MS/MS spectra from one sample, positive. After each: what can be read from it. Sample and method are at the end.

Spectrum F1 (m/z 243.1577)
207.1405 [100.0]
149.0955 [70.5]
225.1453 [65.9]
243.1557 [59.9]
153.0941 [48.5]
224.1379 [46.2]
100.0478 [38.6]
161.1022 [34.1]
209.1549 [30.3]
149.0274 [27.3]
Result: Unassigned. RT = 2.5 min

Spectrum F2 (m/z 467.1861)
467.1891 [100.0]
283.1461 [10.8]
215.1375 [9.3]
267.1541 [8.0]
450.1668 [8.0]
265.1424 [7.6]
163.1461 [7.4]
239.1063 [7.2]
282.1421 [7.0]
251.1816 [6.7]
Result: Ion formula probably C21H32NaO10+. This ion alone may not settle the call. RT = 2.5 min.
Assigned peaks: 251.1816 C19H23+ | 267.1541 C13H24NaO4+ | 467.1891 precursor

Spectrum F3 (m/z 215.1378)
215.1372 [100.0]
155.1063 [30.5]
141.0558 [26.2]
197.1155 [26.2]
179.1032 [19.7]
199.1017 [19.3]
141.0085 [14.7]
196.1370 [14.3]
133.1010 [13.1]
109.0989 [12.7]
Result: The ion is C10H19N2O3+. This scan alone may not settle the call. RT = 2.6 min

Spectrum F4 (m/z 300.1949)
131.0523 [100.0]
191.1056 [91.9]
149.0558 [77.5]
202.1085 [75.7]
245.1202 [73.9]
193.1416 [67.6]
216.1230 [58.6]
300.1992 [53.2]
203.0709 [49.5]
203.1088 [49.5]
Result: No annotation. RT = 2.6 min

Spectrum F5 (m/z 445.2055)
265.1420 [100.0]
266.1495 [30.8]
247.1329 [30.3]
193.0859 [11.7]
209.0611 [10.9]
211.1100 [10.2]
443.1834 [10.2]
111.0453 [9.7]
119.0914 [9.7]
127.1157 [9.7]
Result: Ion formula probably C21H33O10+. RT = 2.6 min.
Candidates for C21H32O10 [M+H]+, with the chance of each: dihydrophaseic acid 4-O-glucoside, CC(C=CC1(O)C2(C)COC1(C)CC(OC1OC(CO)C(O)C(O)C1O)C2)=CC(=O)O (0.15) | other (0.85)
Assigned peaks: 111.0453 C6H7O2+ | 193.0859 C11H13O3+ | 209.0611 C14H9O2+ | 211.1100 C15H15O+ | 247.1329 C15H19O3+ (C6H14O7 lost) | 265.1420 C15H21O4+ (C6H12O6 lost)

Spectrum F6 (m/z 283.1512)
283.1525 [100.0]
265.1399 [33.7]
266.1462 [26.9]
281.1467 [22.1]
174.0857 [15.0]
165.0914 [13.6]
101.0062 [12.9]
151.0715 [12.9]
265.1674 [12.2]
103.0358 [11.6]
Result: Ion formula probably C15H23O5+. This scan alone may not settle the call. RT = 2.6 min

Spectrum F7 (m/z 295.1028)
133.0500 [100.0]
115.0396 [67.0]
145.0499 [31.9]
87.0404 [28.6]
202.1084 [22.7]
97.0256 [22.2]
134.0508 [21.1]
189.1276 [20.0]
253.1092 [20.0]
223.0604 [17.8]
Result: Ion formula probably C11H19O9+. Some main peaks are unassigned, so the spectrum may be mixed. RT = 2.6 min

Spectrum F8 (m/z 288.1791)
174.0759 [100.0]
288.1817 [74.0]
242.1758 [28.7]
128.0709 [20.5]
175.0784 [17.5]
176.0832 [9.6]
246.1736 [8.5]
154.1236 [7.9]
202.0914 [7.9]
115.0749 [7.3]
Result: Neutral losses: CH2O2 to 242.1758. Ranked ion formulas (unconfirmed): C14H26NO5+ 0.87. The first would be C14H25NO5 as [M+H]+. If C14H26NO5+: fragments: 242.1758 C13H24NO3+, 174.0759 C7H12NO4+, 154.1236 C9H16NO+, 128.0709 C6H10NO2+, 115.0749 C6H11O2+. RT = 2.6 min

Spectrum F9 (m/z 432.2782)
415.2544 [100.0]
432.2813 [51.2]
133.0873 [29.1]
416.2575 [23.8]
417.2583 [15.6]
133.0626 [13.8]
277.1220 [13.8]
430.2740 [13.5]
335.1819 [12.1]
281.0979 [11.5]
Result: The ion is C18H42NO10+. This scan alone may not settle the call. RT = 2.6 min

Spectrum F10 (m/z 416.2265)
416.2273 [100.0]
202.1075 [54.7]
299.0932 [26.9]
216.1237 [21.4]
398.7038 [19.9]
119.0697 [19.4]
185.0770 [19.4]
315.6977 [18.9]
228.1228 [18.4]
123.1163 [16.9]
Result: C20H34NO8+; most likely C20H33NO8 as [M+H]+. No structure assigned. This scan alone may not settle the call. RT = 2.6 min.
Candidates for C20H33NO8 [M+H]+, with the chance of each: COC(=O)CCC(=O)OCCN1C(C)(C)CC(OC(=O)CCC(=O)O)CC1(C)C (in silico) (0.14) | other (0.86)
Assigned peaks: 119.0697 C5H11O3+ | 123.1163 C9H15+ | 202.1075 C9H16NO4+ | 216.1237 C10H18NO4+ | 228.1228 C11H18NO4+ (C9H16O4 lost) | 416.2273 precursor

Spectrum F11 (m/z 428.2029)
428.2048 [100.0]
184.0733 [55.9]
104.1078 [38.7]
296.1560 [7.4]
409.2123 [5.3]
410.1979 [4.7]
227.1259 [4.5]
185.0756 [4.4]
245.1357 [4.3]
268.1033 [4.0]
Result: Tentatively the lipid LPC 9:1;O2 (C17H34NO9P, [M+H]+). RT = 2.6 min.
Assigned peaks: 104.1078 C5H14NO+ | 184.0733 C5H15NO4P+ | 227.1259 C12H19O4+ | 245.1357 C12H21O5+ (C5H14NO4P lost) | 410.1979 C17H33NO8P+ (H2O lost) | 428.2048 precursor

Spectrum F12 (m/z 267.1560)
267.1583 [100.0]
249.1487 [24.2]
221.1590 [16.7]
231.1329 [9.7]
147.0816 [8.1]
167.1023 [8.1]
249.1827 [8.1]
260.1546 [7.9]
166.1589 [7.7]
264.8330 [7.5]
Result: Ion formula probably C15H23O4+. This scan alone may not settle the call. RT = 2.6 min

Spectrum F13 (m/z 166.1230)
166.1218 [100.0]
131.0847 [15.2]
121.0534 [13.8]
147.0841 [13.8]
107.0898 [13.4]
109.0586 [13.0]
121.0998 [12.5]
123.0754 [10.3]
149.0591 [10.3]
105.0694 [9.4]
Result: Ion formula probably C10H16NO+. RT = 2.6 min

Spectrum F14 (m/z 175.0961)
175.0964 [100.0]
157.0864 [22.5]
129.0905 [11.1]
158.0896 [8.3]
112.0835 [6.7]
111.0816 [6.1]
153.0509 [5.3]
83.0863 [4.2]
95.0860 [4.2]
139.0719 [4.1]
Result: C8H15O4+; most likely C8H14O4 as [M+H]+. No structure assigned. RT = 2.7 min

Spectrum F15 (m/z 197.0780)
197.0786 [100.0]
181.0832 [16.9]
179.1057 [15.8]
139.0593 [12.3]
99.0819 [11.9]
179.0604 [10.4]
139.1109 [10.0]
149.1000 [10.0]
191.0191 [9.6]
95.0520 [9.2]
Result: The ion is C8H14NaO4+. This ion alone may not settle the call. RT = 2.7 min

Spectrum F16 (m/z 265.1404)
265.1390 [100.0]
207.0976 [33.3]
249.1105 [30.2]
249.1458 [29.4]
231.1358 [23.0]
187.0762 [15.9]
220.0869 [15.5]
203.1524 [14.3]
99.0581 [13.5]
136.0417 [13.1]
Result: Ranked ion formulas (unconfirmed): C10H21N2O6+ 0.10. RT = 2.7 min

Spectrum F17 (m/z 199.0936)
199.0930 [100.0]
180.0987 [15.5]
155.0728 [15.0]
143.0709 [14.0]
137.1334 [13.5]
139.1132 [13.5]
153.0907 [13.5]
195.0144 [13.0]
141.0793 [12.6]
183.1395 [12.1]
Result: The ion is C8H16NaO4+. This ion alone may not settle the call. RT = 2.7 min

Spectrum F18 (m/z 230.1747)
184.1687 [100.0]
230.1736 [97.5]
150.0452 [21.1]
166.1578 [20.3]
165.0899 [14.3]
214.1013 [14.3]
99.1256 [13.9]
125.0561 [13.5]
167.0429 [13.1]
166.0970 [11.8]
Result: The ion is C12H24NO3+. RT = 2.7 min

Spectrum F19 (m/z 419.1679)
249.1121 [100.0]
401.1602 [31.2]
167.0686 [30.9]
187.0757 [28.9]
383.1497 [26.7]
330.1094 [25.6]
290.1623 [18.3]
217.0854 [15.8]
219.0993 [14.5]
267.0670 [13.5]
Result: Ion formula probably C22H27O8+. RT = 2.7 min.
Candidates for C22H26O8 [M+H]+, with the chance of each: syringaresinol, COc1cc(C2OCC3C(c4cc(OC)c(O)c(OC)c4)OCC23)cc(OC)c1O (0.24) | other (0.76)
Assigned peaks: 167.0686 C9H11O3+ | 187.0757 C12H11O2+ | 217.0854 C13H13O3+ | 219.0993 C13H15O3+ | 249.1121 C14H17O4+ (C8H10O4 lost) | 383.1497 C22H23O6+ (2 H2O lost) | 401.1602 C22H25O7+ (H2O lost)

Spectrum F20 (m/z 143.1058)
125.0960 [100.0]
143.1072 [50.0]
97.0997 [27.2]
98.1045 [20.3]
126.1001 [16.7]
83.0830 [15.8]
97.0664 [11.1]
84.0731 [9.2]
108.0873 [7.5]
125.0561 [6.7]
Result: C8H15O2+; most likely C8H14O2 as [M+H]+. No structure assigned. This scan alone may not settle the call. RT = 2.7 min.
Candidates for C8H14O2 [M+H]+, with the chance of each: gamma-Octanolactone, CCCCC1CCC(=O)O1 (0.09) | 3,6-Octanedione, CCC(=O)CCC(=O)CC (0.04) | 6-methylheptane-2,5-dione, CC(=O)CCC(=O)C(C)C (0.03) | 3-methylheptane-2,6-dione, CC(=O)CCC(C)C(C)=O (0.03) | 2,5-Octanedione, CCCC(=O)CCC(C)=O (0.03) | other (0.78)
Assigned peaks: 97.0664 C6H9O+ (C2H6O lost) | 97.0997 C7H13+ (CH2O2 lost) | 125.0960 C8H13O+ (H2O lost) | 143.1072 precursor

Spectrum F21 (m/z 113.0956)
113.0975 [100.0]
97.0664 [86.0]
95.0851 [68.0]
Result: Ion formula probably C7H13O+. RT = 2.7 min.
Assigned peaks: 95.0851 C7H11+ (H2O lost) | 97.0664 C6H9O+ (CH4 lost) | 113.0975 precursor

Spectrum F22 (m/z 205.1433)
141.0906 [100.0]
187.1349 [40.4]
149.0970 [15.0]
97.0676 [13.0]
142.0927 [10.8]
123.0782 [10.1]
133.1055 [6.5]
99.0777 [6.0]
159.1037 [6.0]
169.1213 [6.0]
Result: C10H21O4+; most likely C10H20O4 as [M+H]+. No structure assigned. This scan alone may not settle the call. RT = 2.7 min.
Assigned peaks: 141.0906 C8H13O2+ (C2H8O2 lost) | 169.1213 C10H17O2+ (2 H2O lost) | 187.1349 C10H19O3+ (H2O lost)

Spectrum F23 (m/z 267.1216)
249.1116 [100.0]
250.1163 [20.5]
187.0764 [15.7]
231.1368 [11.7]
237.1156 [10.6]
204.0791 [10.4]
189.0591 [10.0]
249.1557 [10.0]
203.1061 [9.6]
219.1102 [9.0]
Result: Ion formula probably C14H19O5+. RT = 2.8 min.
Assigned peaks: 187.0764 C12H11O2+ (C2H8O3 lost) | 203.1061 C13H15O2+ (CH2O2 + H2O lost) | 249.1116 C14H17O4+ (H2O lost)

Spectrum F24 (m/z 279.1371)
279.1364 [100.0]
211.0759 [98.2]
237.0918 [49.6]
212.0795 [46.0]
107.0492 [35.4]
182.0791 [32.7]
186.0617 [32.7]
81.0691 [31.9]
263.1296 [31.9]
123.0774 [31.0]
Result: Ion formula probably C19H19O2+. May be an in-source fragment. Some main peaks are unassigned, so the spectrum may be mixed. RT = 2.8 min

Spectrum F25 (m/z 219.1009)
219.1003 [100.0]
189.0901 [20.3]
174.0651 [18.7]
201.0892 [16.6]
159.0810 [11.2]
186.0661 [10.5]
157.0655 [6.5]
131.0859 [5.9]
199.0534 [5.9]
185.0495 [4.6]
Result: The ion is C13H15O3+. RT = 2.8 min

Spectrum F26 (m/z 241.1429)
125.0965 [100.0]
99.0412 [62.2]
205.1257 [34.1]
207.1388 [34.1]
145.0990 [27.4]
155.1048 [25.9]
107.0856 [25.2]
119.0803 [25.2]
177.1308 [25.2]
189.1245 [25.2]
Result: Ion formula probably C13H21O4+. Some main peaks are unassigned, so the spectrum may be mixed. RT = 2.8 min

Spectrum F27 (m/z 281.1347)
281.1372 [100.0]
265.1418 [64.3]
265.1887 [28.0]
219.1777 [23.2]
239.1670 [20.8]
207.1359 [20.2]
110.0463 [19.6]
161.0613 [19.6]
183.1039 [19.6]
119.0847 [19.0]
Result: Ion formula probably C15H21O5+. This scan alone may not settle the call. Some main peaks are unassigned, so the spectrum may be mixed. RT = 2.8 min

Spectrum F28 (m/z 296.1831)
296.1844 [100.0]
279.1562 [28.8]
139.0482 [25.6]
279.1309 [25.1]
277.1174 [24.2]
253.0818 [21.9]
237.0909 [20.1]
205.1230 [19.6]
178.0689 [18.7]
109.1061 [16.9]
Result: Ion formula probably C16H26NO4+. This scan alone may not settle the call. Some main peaks are unassigned, so the spectrum may be mixed. RT = 2.8 min

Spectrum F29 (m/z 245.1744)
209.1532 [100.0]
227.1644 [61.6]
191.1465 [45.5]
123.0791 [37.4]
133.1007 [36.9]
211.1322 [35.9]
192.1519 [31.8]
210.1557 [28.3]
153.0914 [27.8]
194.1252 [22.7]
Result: Ion formula probably C13H25O4+. RT = 2.8 min

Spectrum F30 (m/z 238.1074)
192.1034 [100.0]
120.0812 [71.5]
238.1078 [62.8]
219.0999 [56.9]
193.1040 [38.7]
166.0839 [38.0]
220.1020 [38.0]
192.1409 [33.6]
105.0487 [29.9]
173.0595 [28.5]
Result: Ion formula probably C12H16NO4+. Some main peaks are unassigned, so the spectrum may be mixed. RT = 2.8 min

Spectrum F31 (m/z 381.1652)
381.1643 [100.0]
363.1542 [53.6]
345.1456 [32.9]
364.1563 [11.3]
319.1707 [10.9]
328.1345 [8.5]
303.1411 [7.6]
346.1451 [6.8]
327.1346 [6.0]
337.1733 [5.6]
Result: Neutral losses: H2O to 363.1542, 2 H2O to 345.1456, CO2 to 337.1733, 3 H2O to 327.1346. RT = 2.8 min

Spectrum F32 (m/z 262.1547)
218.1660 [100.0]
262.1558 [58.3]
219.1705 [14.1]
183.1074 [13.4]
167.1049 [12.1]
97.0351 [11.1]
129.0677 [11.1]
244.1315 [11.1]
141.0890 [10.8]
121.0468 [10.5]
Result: Neutral losses: CO2 to 218.1660. Ranked ion formulas (unconfirmed): C14H20N3O2+ 0.15. RT = 2.8 min

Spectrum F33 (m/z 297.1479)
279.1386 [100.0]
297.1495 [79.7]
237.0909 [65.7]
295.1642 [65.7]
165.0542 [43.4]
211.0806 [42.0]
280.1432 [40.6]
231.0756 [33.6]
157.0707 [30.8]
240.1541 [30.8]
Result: Ion formula probably C19H21O3+. Some main peaks are unassigned, so the spectrum may be mixed. RT = 2.9 min

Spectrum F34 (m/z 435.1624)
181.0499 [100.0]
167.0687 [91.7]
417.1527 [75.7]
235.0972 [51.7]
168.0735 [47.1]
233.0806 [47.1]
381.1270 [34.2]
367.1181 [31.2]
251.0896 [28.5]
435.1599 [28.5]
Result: Ion formula probably C22H27O9+. RT = 2.9 min.
Candidates for C22H26O9 [M+H]+, with the chance of each: Ciwujiatone, COc1cc(C(=O)C2COC(c3cc(OC)c(O)c(OC)c3)C2CO)cc(OC)c1O (0.20) | other (0.80)
Assigned peaks: 167.0687 C9H11O3+ | 181.0499 C9H9O4+ | 233.0806 C13H13O4+ | 235.0972 C13H15O4+ | 251.0896 C13H15O5+ (C9H12O4 lost) | 367.1181 C21H19O6+ (CH8O3 lost) | 417.1527 C22H25O8+ (H2O lost)

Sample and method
Organism or sample type: Homo sapiens
Instrument: maXis
Preparation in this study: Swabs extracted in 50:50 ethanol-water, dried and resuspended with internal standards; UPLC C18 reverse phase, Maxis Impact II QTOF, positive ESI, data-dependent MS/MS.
Sample: clinical group: healthy; material: skin swab, lower back; time: Week 12; method: reverse phase C18, positive ESI, Maxis Impact II
Data set: Lululemon clothes study
